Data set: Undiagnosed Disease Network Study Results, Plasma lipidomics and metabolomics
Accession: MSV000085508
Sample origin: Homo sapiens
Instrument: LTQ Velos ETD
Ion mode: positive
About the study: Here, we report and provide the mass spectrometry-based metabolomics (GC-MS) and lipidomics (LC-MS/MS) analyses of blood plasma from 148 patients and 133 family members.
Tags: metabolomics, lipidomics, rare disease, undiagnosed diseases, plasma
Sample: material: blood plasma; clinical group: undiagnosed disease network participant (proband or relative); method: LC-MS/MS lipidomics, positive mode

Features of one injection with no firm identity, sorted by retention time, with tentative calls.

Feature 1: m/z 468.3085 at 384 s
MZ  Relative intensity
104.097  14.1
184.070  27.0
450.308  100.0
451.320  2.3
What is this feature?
The ion is C22H47NO7P+. Some main peaks are unassigned, so the spectrum may be mixed.

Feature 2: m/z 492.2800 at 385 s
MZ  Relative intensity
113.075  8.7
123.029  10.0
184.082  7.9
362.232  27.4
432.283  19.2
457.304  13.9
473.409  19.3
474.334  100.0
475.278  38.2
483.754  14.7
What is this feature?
The ion is C23H42NO10+. A better scan would help confirm this.

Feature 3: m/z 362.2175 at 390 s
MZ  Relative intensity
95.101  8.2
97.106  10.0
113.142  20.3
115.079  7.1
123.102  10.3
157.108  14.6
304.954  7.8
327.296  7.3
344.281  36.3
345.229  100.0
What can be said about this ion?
The ion is C17H32NO7+. A better scan would help confirm this.

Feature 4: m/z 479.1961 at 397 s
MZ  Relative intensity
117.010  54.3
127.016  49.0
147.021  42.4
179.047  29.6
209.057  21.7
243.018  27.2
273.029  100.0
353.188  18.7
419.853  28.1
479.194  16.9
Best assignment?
Ion C21H37O8P2+, likely [M+H]+ of C21H36O8P2; structure open. (p = 0.80).
Annotated peaks: 127.016 C2H8O4P+; 147.021 C5H8O3P+; 179.047 C6H12O4P+; 209.057 C7H14O5P+; 243.018 C6H13O6P2+; 273.029 C7H15O7P2+; 353.188 C19H30O4P+ (C2H7O4P lost); 479.194 C21H37O8P2+ (precursor)
Candidates for C21H36O8P2 [M+H]+, with the chance of each: COP(=O)(OC)OCC1(CO)COP(Oc2ccc(C(C)(C)C)cc2C(C)(C)C)OC1 (in silico) (0.13); none of these (0.87)

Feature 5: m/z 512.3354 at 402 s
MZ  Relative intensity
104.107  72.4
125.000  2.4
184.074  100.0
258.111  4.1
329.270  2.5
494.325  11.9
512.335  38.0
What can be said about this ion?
Tentatively the lipid LPC 16:0;O (C24H50NO8P, [M+H]+). (p = 0.97).
Annotated peaks: 104.107 C5H14NO+; 184.074 C5H15NO4P+; 258.111 C8H21NO6P+; 494.325 C24H49NO7P+ (H2O lost); 512.335 C24H51NO8P+ (precursor)

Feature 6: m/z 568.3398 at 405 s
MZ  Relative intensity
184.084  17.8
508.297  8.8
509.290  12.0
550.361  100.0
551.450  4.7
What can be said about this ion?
The ion is C30H51NO7P+. A better scan would help confirm this. Some main peaks are unassigned, so the spectrum may be mixed.

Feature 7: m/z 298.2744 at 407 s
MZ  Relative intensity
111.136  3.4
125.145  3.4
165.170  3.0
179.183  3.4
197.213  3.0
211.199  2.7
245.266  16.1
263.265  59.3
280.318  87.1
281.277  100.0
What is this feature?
The ion is C18H36NO2+. A better scan would help confirm this. Some main peaks are unassigned, so the spectrum may be mixed.

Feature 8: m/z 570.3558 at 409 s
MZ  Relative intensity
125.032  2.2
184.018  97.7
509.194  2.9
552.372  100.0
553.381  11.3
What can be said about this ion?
The ion is C30H53NO7P+. A better scan would help confirm this. Some main peaks are unassigned, so the spectrum may be mixed.

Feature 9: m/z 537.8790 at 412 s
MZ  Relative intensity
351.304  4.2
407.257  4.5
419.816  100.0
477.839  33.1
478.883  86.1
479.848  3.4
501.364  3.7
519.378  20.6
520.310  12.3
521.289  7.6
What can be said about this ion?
Likely inorganic or metal-containing ion. (p = 0.80)

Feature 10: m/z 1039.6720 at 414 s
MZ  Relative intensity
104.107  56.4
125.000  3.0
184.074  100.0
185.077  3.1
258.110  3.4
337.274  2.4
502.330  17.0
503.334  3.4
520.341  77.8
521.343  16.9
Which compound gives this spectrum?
Best ion formula, uncertain: C52H101N2O14P2+. Class: Glycerophospholipids. (p = 0.84).
Annotated peaks: 104.107 C5H14NO+; 184.074 C5H15NO4P+

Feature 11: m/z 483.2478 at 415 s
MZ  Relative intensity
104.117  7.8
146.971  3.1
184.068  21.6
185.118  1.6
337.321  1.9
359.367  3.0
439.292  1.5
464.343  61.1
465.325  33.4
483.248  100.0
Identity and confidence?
Best ion formula, uncertain: C23H41NaO7P+. This ion alone may not settle the call. Some main peaks are unassigned, so the spectrum may be mixed.

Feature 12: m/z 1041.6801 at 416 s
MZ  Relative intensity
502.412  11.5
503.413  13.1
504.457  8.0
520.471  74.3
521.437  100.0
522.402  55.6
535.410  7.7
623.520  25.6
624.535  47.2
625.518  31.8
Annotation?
Best ion formula, uncertain: C52H101N2O14P2+. What was isolated is the M+2 isotope of that ion.

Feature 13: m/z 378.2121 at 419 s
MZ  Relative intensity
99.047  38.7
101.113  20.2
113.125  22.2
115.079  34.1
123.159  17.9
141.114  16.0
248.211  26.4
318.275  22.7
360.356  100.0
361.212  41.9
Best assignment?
Best ion formula, uncertain: C17H32NO8+. The call may need more than this one scan.

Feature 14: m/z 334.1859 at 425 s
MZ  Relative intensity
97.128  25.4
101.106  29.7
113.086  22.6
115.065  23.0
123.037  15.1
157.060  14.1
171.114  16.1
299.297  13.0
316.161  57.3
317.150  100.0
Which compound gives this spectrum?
The ion is C15H28NO7+. A better scan would help confirm this.

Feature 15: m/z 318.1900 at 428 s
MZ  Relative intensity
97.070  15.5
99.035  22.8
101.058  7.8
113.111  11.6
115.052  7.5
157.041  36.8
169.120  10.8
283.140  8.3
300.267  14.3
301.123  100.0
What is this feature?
The ion is C15H28NO6+. A better scan would help confirm this. Some main peaks are unassigned, so the spectrum may be mixed.

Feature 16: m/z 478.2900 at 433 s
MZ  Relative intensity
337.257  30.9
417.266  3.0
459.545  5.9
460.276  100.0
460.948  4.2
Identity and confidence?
Best ion formula, uncertain: C23H45NO7P+. A better scan would help confirm this.

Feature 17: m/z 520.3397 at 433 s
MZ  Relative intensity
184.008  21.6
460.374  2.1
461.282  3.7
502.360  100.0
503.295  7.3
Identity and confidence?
Best ion formula, uncertain: C26H51NO7P+. Some main peaks are unassigned, so the spectrum may be mixed.

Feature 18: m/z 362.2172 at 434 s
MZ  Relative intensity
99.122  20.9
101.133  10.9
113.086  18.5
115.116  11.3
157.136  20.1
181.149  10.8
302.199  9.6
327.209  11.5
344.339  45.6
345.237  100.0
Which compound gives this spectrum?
The ion is C17H32NO7+. A better scan would help confirm this.

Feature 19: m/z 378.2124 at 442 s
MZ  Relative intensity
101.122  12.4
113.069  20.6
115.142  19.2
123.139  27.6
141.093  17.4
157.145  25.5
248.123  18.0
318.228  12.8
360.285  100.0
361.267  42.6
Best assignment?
Low-mass fragments fit 157.145 C7H17N4+.

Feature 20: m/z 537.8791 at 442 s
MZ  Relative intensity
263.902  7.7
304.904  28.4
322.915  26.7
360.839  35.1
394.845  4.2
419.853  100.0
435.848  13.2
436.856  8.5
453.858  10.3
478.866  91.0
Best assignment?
Likely inorganic or metal-containing ion. (p = 0.80)

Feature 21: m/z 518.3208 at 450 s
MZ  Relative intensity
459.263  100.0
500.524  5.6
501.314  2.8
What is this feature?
The ion is C24H50NNaO7P+. A better scan would help confirm this. Some main peaks are unassigned, so the spectrum may be mixed.

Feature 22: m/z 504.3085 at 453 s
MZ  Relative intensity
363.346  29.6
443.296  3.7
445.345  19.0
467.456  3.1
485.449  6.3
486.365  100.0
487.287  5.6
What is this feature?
The ion is C25H47NO7P+. A better scan would help confirm this.

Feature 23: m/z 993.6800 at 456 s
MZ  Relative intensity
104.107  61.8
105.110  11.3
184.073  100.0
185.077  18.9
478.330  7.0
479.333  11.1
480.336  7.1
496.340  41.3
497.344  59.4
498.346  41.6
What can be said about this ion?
Best ion formula, uncertain: C48H101N2O14P2+. What was isolated is the M+2 isotope of that ion. (p = 0.61)

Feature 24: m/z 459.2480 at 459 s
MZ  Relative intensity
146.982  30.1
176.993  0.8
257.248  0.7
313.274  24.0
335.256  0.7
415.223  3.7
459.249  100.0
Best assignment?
[M+Na]+ of C21H41O7P; a weak lead is C=COP(=O)(O)OCC(O)COC(=O)CCCCCCCCCCCCCCC or something close to it. Class: Glycerophospholipids. (p = 0.51).
Annotated peaks: 146.982 C2H5NaO4P+; 313.274 C19H37O3+ (C2H4NaO4P lost); 415.223 C19H37NaO6P+ (C2H4O lost); 459.249 C21H41NaO7P+ (precursor)
Candidates for C21H41O7P [M+Na]+, with the chance of each: C=COP(=O)(O)OCC(O)COC(=O)CCCCCCCCCCCCCCC (0.25); CCCCCCCCCCCCCCCC(=O)OCC(O)COP1(=O)OCCO1 (in silico) (0.10); none of these (0.65)

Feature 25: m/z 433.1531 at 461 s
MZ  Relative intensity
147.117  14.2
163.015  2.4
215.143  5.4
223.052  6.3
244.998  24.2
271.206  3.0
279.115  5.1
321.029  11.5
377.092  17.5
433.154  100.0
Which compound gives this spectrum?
Formula candidates: C24H27NaO4P+, score 0.15. Neutral losses: C4H8 to 377.092. Low-mass fragments fit 147.117 C11H15+.

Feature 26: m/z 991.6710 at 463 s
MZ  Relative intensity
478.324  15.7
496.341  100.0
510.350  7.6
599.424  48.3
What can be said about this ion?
The ion is C48H101N2O14P2+. A better scan would help confirm this. (p = 0.97)

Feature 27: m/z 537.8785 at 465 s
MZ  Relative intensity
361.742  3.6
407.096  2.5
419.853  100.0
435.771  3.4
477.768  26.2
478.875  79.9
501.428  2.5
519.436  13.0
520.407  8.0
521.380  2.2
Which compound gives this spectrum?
Likely inorganic or metal-containing ion. A better scan would help confirm this. (p = 0.78)

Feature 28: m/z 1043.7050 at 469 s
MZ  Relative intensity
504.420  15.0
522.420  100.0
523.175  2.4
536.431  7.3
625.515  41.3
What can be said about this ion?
The ion is C52H105N2O14P2+. A better scan would help confirm this. Some main peaks are unassigned, so the spectrum may be mixed.

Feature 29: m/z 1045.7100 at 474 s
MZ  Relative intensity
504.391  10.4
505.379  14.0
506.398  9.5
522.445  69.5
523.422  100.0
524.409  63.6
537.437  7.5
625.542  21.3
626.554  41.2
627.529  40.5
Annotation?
The ion is C52H105N2O14P2+. What was isolated is the M+2 isotope of that ion.

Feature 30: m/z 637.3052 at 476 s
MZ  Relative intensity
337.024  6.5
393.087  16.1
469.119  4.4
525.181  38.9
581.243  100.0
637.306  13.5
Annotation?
Best ion formula, uncertain: C33H51O8P2+. This ion alone may not settle the call. (p = 0.70).
Annotated peaks: 337.024 C11H15O8P2+; 393.087 C15H23O8P2+; 469.119 C21H27O8P2+ (C12H24 lost); 525.181 C25H35O8P2+ (C8H16 lost); 581.243 C29H43O8P2+ (C4H8 lost); 637.306 C33H51O8P2+ (precursor)
